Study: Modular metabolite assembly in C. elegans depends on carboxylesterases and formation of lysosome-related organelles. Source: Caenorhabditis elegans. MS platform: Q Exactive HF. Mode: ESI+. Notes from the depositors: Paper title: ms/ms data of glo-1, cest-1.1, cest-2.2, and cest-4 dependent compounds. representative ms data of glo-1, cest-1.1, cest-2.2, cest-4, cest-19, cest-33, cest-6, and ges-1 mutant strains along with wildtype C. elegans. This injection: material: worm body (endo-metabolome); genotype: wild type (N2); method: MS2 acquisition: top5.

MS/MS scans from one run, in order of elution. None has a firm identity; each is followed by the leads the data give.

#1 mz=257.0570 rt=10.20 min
159.080: 999 C11H11O+ (loss of H3PO4),
131.086: 429 C10H11+,
131.049: 167 C9H7O+,
144.057: 156 C10H8O+•,
141.070: 93 C11H9+,
169.076: 89,
215.118: 89,
117.070: 88 C9H9+,
91.055: 72 C7H7+,
129.070: 34,
140.068: 33,
257.058: 32 precursor,
131.041: 30
Assignment: Best ion formula, uncertain: C11H14O5P+.

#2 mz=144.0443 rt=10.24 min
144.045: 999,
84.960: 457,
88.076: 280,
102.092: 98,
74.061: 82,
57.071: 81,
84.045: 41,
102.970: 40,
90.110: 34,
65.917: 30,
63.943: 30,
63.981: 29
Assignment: Unassigned.

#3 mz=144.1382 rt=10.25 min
144.138: 999 precursor,
84.960: 326,
88.076: 283 C4H10NO+ (loss of C4H8),
57.071: 119 C4H9+ (loss of C4H9NO),
102.092: 92 C5H12NO+ (loss of C3H6),
74.061: 87 C3H8NO+ (loss of C5H10),
122.019: 44,
98.060: 42,
84.045: 36,
102.970: 33,
120.965: 29
Assignment: Likely formula C8H17NO ([M+H]+, ion C8H18NO+). Likely class: Fatty Acyls.
Structure candidates for C8H17NO [M+H]+, most likely first: Octanamide, CCCCCCCC(N)=O (50%); 4-ethylhexanamide, CCC(CC)CCC(N)=O (3%); not listed (47%)

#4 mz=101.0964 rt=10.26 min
83.086: 999 C6H11+ (loss of H2O),
55.055: 715 C4H7+ (loss of C2H6O),
101.096: 185 precursor,
59.050: 97 C3H7O+ (loss of C3H6),
57.071: 31
Assignment: Likely formula C6H12O ([M+H]+, ion C6H13O+).

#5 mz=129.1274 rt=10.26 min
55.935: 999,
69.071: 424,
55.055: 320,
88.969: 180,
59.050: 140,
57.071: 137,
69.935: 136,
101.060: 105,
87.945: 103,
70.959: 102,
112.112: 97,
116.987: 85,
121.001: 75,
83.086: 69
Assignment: Likely formula C8H16O ([M+H]+, ion C8H17O+).

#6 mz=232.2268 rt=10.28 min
232.227: 999 precursor,
102.092: 488 C5H12NO+,
58.066: 199 C3H8N+,
120.102: 165 C5H14NO2+,
215.770: 62,
118.966: 60
Assignment: Likely formula C13H29NO2 ([M+H]+, ion C13H30NO2+).

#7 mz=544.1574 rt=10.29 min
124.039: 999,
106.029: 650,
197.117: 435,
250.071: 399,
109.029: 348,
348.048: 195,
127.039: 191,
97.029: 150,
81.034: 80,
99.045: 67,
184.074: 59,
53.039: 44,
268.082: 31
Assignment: Low-mass fragments fit 127.039 C6H7O3+, 124.039 C6H6NO2+, 109.029 C6H5O2+, 99.045 C5H7O2+, 97.029 C5H5O2+, 81.034 C5H5O+.

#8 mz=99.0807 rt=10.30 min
81.070: 999 C6H9+ (loss of H2O),
99.081: 256 precursor,
79.055: 239,
55.055: 159 C4H7+ (loss of C2H4O),
88.005: 107,
57.936: 86,
87.005: 64,
56.966: 59,
53.039: 52 C4H5+ (loss of C2H6O),
57.034: 40
Assignment: Likely formula C6H10O ([M+H]+, ion C6H11O+).
Structure candidates for C6H10O [M+H]+, most likely first: Cyclohexanone, O=C1CCCCC1 (10%); not listed (90%)
